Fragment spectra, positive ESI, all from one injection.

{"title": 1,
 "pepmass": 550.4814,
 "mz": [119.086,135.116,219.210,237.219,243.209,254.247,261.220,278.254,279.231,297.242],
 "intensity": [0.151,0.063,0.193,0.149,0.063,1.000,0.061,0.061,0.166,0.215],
 "annotation": ["C9H11+","C10H15+","C16H27+","","C18H27+","C16H32NO+","C18H29O+","","C18H31O2+","C18H33O3+"]}
ID: Tentative composition C34H64NO4+. Estimated probability 0.66. RT 8.1 min.

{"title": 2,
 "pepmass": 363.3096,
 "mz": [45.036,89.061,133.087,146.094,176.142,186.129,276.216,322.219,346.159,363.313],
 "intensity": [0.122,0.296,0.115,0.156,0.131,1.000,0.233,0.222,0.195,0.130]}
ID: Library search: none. Formula: undetermined. Low-mass fragments fit 89.061 C4H9O2+. Possible markers: 89.061 (polyethylene glycol unit). RT 8.1 min.

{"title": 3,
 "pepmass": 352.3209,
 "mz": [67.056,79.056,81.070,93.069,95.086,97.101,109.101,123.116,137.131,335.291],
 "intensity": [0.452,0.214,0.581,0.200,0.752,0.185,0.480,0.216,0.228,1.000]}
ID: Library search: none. Formula: undetermined. Low-mass fragments fit 109.101 C8H13+, 97.101 C7H13+, 95.086 C7H11+, 81.070 C6H9+. RT 8.2 min.

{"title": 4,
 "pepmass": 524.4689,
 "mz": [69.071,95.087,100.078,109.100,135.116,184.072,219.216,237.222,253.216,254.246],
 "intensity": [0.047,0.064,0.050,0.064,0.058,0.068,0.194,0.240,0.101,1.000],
 "annotation": ["","","","C8H13+","C10H15+","","","C16H29O+","C16H29O2+","C16H32NO+"]}
ID: Tentative composition C32H62NO4+. Estimated probability 0.57. RT 8.2 min.

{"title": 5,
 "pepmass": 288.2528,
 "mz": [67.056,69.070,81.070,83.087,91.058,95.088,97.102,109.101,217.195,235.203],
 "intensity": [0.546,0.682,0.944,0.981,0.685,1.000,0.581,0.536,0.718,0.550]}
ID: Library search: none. Formula: undetermined. Low-mass fragments fit 97.102 C7H13+, 81.070 C6H9+, 69.070 C5H9+. RT 8.2 min.

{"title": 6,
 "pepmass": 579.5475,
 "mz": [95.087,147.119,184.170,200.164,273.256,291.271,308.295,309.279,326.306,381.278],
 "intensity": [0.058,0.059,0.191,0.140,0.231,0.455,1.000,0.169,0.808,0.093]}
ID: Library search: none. Formula: undetermined. RT 8.2 min.

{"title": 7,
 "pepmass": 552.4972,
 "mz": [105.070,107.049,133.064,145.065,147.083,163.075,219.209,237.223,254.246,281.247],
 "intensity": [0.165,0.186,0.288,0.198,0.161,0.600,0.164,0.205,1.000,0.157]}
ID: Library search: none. Tentative formulas, best first: C34H66NO4+ (score 0.69, explains 68%). Assuming C34H66NO4+: fragment formulas: 281.247 C18H33O2+, 254.246 C16H32NO+, 237.223 C16H29O+, 163.075 C10H11O2+, 145.065 C10H9O+, 133.064 C9H9O+, 107.049 C7H7O+, 105.070 C8H9+. RT 8.2 min.

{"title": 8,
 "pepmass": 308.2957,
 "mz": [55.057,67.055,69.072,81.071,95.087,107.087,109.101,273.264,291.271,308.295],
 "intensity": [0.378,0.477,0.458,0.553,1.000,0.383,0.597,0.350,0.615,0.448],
 "annotation": ["","C5H7+","","C6H9+","C7H11+","","C8H13+","","","C20H38NO+ precursor"]}
ID: C20H38NO+; most likely C20H37NO as [M+H]+. No structure assigned. Estimated probability 0.84. RT 8.2 min.

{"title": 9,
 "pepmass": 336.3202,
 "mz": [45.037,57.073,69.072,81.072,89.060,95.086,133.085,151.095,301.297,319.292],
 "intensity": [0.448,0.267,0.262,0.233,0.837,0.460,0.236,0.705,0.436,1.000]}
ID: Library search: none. Formula: undetermined. Neutral losses: NH3 to 319.292. Low-mass fragments fit 95.086 C7H11+, 89.060 C4H9O2+. Possible markers: 89.060 (polyethylene glycol unit). RT 8.2 min.

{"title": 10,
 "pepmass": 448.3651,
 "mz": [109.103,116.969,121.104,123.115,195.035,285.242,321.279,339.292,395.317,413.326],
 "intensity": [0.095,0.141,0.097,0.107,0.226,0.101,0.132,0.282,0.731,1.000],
 "annotation": ["","","","","","C17H33O3+","C21H37O2+","C21H39O3+","C24H43O4+","C24H45O5+"]}
ID: C24H50NO6+; most likely C24H46O6 as [M+NH4]+. No structure assigned. This scan alone may not settle the call. Estimated probability 0.83. RT 8.2 min.

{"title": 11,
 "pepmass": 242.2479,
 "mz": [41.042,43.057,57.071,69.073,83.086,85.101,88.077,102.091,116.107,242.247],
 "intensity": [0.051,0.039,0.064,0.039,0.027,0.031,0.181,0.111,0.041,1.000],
 "annotation": ["","","","","C6H11+","C6H13+","C4H10NO+","C5H12NO+","C6H14NO+","C15H32NO+ precursor"]}
ID: [M+H]+ of C15H31NO; a weak lead is Pentadecanamide, CCCCCCCCCCCCCCC(N)=O or something close to it. Likely class: Fatty Acyls. Estimated probability 0.52. RT 8.2 min.
Structure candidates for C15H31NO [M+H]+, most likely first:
  Pentadecanamide, CCCCCCCCCCCCCCC(N)=O 0.29
  other 0.71

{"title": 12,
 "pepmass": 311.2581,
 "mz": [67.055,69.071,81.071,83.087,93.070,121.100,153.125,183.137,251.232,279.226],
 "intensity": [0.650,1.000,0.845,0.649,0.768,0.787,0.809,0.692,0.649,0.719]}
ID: Ion formula C19H35O3+; adduct and structure open. RT 8.2 min.

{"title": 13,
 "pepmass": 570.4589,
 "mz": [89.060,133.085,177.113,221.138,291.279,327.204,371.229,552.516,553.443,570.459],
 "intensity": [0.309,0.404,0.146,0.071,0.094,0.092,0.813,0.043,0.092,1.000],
 "annotation": ["C4H9O2+","C6H13O3+","C8H17O4+","C10H21O5+","","C14H31O8+","C16H35O9+","","","C29H64NO9+ precursor"]}
ID: C29H64NO9+; most likely C29H60O9 as [M+NH4]+. No structure assigned. Estimated probability 0.86. RT 8.2 min.
Structure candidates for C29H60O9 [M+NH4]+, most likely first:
  CCCCCCCCCCCC(C)OCCOCCOCCOCCOCCOCCOCCOCCO 0.42
  CCCCCCCCCCCCCOCCOCCOCCOCCOCCOCCOCCOCCO 0.04
  CCCCCCCCCCC(CC)OCCOCCOCCOCCOCCOCCOCCOCCO (in silico) 0.03
  other 0.51

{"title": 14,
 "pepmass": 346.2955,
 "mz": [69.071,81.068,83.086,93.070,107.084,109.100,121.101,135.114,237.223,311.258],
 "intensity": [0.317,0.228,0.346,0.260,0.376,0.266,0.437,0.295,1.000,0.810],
 "annotation": ["","","C6H11+","C7H9+","","C8H13+","C9H13+","","C16H29O+","C19H35O3+"]}
ID: C19H40NO4+; most likely C19H36O4 as [M+NH4]+. No structure assigned. Likely class: Glycerolipids. Estimated probability 0.95. RT 8.2 min.

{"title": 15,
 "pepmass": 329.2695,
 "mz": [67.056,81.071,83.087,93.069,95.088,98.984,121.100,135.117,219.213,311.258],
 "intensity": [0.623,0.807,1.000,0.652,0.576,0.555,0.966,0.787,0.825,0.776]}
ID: Ion formula C19H37O4+; adduct and structure open. This scan alone may not settle the call. Some main peaks are unassigned, so the spectrum may be mixed. RT 8.2 min.

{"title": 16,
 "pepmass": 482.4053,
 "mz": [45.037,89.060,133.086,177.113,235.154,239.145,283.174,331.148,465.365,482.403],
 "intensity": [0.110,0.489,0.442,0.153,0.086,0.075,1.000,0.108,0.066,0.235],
 "annotation": ["","","","","C11H23O5+","","C12H27O7+","","","C25H56NO7+ precursor"]}
ID: C25H56NO7+; most likely C25H52O7 as [M+NH4]+. No structure assigned. Likely class: Organooxygen compounds. Estimated probability 0.83. RT 8.2 min.
Structure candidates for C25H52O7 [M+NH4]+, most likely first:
  CCCCCCCCCCCCCOCCOCCOCCOCCOCCOCCO 0.12
  CCCCCCCCCCCC(C)OCCOCCOCCOCCOCCOCCO (in silico) 0.07
  other 0.81

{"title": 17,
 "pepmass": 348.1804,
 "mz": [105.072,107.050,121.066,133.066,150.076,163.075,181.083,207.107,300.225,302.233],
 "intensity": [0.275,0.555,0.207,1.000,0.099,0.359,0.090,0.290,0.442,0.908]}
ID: Ion formula C19H26NO5+; adduct and structure open. This scan alone may not settle the call. RT 8.3 min.

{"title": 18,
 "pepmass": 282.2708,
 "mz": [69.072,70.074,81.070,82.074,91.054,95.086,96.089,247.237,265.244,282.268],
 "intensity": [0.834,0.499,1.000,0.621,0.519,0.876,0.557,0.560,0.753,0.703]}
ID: Tentative composition C18H34NO+. What was isolated is the M+2 isotope of that ion. RT 8.3 min.

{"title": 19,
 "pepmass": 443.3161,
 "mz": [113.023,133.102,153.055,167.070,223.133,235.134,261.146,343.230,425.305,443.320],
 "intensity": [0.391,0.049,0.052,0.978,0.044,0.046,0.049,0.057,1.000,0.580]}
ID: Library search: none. Tentative formulas, best first: C28H43O4+ (score 0.81, explains 86%); C22H44N4O3P+ (score 0.16, explains 100%). Assuming C28H43O4+: fragments: 425.305 C28H41O3+, 235.134 C14H19O3+, 223.133 C13H19O3+, 167.070 C9H11O3+, 153.055 C8H9O3+, 133.102 C10H13+, 113.023 C5H5O3+. Neutral losses: H2O to 425.305. RT 8.3 min.

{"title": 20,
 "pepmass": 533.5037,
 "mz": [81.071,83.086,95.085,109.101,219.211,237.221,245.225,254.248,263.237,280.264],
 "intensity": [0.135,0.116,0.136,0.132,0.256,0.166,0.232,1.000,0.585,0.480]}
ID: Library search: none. Tentative formulas, best first: C34H65N2O2+ (score 0.60, explains 100%). Assuming C34H65N2O2+: peaks explained: 280.264 C18H34NO+, 263.237 C18H31O+, 254.248 C16H32NO+, 245.225 C18H29+, 237.221 C16H29O+, 219.211 C16H27+, 109.101 C8H13+, 95.085 C7H11+, 83.086 C6H11+, 81.071 C6H9+. RT 8.3 min.

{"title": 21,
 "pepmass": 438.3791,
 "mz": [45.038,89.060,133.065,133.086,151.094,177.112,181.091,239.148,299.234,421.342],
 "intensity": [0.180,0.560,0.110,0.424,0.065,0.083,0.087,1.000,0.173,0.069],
 "annotation": ["","","C9H9O+","","","","","C10H23O6+","",""]}
ID: C23H52NO6+; most likely C23H48O6 as [M+NH4]+. No structure assigned. Likely class: Organooxygen compounds. Estimated probability 0.88. RT 8.3 min.
Structure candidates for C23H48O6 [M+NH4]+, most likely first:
  2-[2-[2-[2-(2-tridecoxyethoxy)ethoxy]ethoxy]ethoxy]ethanol, CCCCCCCCCCCCCOCCOCCOCCOCCOCCO 0.15
  CCCCCCCCCCCC(C)OCCOCCOCCOCCOCCO (in silico) 0.05
  other 0.80

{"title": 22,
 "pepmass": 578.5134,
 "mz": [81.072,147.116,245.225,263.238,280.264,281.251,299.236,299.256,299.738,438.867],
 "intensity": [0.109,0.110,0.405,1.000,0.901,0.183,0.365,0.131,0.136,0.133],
 "annotation": ["","C11H15+","C18H29+","C18H31O+","C18H34NO+","","C21H31O+","C18H35O3+","",""]}
ID: Tentative composition C36H68NO4+. Estimated probability 0.66. RT 8.3 min.
Structure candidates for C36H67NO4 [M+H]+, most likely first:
  CCCCCCC(O)CC=CCCCCCCCC(=O)NC(=O)CCCCCCCC=CCC(O)CCCCCC 0.20
  CCCCCCC(O)CC=CCCCCCCCC(=O)OC(CC=CCCCCCCCC(N)=O)CCCCCC (in silico) 0.03
  other 0.77

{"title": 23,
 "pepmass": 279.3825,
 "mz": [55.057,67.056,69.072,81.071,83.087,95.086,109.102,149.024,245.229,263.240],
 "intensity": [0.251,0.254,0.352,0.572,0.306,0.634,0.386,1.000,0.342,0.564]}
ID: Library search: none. Formula: undetermined. RT 8.3 min.

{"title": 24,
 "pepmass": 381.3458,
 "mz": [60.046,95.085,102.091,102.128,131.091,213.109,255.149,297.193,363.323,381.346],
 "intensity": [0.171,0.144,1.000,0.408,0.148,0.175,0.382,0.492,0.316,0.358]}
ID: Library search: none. Formula: undetermined. Low-mass fragments fit 102.128 C6H16N+, 95.085 C7H11+. RT 8.3 min.

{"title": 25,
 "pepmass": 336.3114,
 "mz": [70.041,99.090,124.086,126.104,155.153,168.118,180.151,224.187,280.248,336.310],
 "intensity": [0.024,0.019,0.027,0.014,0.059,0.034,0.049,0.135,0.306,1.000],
 "annotation": ["","","","","C9H19N2+","","","C11H22N5+","C15H30N5+","C19H38N5+ precursor"]}
ID: [M+H]+ of C19H37N5; best candidate, uncertain: 2-N,2-N,4-N,4-N-tetrabutyl-1,3,5-triazine-2,4-diamine, CCCCN(CCCC)c1ncnc(N(CCCC)CCCC)n1. Estimated probability 0.57. RT 8.3 min.
Structure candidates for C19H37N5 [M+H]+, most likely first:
  2-N,2-N,4-N,4-N-tetrabutyl-1,3,5-triazine-2,4-diamine, CCCCN(CCCC)c1ncnc(N(CCCC)CCCC)n1 0.57
  CC(C)CN(CC(C)C)c1ncnc(N(CC(C)C)CC(C)C)n1 (in silico) 0.03
  other 0.40

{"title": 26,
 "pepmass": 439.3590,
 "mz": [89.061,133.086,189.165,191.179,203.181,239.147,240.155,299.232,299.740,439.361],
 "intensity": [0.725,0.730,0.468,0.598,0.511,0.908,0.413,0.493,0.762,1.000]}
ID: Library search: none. Formula: undetermined. Low-mass fragments fit 89.061 C4H9O2+. Possible markers: 89.061 (polyethylene glycol unit). RT 8.3 min.

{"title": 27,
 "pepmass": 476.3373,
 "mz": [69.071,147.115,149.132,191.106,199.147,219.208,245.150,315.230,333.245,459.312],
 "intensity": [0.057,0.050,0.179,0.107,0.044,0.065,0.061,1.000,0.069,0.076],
 "annotation": ["","","C11H17+","C12H15O2+","C15H19+","","","C21H31O2+","","C28H43O5+"]}
ID: [M+NH4]+ of C28H42O5; a weak lead is Chaxine B, CC(C)C(C)C=CC(C)C1CCC2C(=CC(=O)OC3(C)CCC(O)CC3=O)C(=O)CCC21C or something close to it. Likely class: Prenol lipids. Estimated probability 0.51. RT 8.3 min.
Structure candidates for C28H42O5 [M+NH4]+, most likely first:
  Chaxine B, CC(C)C(C)C=CC(C)C1CCC2C(=CC(=O)OC3(C)CCC(O)CC3=O)C(=O)CCC21C 0.41
  CC(C)C(C)C=CC(C)C1CCC2C(=CC(=O)OC3CCC(C)(O)C(=O)C3)C(=O)CCC21C 0.06
  other 0.53

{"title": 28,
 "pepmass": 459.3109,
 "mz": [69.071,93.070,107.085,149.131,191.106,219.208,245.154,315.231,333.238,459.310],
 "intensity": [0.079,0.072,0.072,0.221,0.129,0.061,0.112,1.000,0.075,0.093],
 "annotation": ["C5H9+","C7H9+","C8H11+","C11H17+","C12H15O2+","","C16H21O2+","C21H31O2+","","C28H43O5+ precursor"]}
ID: C28H43O5+; most likely C28H42O5 as [M+H]+. No structure assigned. Estimated probability 0.80. RT 8.3 min.
Structure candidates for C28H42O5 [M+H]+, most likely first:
  Chaxine B, CC(C)C(C)C=CC(C)C1CCC2C(=CC(=O)OC3(C)CCC(O)CC3=O)C(=O)CCC21C 0.18
  other 0.82

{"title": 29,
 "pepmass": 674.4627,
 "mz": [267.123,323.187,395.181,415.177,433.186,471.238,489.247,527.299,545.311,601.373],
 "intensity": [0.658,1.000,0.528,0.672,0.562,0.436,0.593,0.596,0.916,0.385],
 "annotation": ["C14H19O5+","C18H27O5+","","","C23H29O8+","","C27H37O8+","","C31H45O8+","C35H53O8+"]}
ID: Likely CC(C)(C)c1cc(CCC(=O)OCC(CO)(CO)COC(=O)CCc2cc(C(C)(C)C)c(O)c(C(C)(C)C)c2)cc(C(C)(C)C)c1O (C39H60O8, [M+NH4]+). Likely class: Benzene and substituted derivatives. This scan alone may not settle the call. Estimated probability 0.72. RT 8.3 min.
Structure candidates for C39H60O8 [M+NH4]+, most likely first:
  CC(C)(C)c1cc(CCC(=O)OCC(CO)(CO)COC(=O)CCc2cc(C(C)(C)C)c(O)c(C(C)(C)C)c2)cc(C(C)(C)C)c1O 0.72
  other 0.28

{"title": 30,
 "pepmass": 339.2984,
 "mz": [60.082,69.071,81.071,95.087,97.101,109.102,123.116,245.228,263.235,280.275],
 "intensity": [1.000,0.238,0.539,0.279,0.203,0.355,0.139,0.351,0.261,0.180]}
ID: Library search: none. Formula: undetermined. Low-mass fragments fit 109.102 C8H13+, 97.101 C7H13+, 95.087 C7H11+, 81.071 C6H9+, 69.071 C5H9+. RT 8.3 min.

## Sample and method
Source given for the study: unidentified soil organisms
Mass spectrometer: TripleTOF 5600
Method: positive mode, TripleTOF 5600
Material: soil
Data set: Nitrogen deposition soil samples
